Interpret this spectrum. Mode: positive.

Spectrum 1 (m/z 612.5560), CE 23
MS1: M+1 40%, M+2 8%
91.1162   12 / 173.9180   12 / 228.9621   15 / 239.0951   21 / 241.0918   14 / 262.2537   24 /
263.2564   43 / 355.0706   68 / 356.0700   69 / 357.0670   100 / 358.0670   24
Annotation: Ion formula probably C37H74NO5+. Some main peaks are unassigned, so the spectrum may be mixed. Retention 8.5 min.

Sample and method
Organism: Homo sapiens
Instrument: Thermo Orbitrap Exploris 240
Study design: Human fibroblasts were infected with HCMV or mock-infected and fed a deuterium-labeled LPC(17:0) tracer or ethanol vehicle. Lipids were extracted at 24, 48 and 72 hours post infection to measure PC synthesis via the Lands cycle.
Sample: time: 72 hours post infection; treatment: HCMV infection (TB40/E-GFP); material: cultured fibroblast cells; strain: HFF-hTERT fibroblasts; sample source: Primary human fibroblast cells (HFF)
Data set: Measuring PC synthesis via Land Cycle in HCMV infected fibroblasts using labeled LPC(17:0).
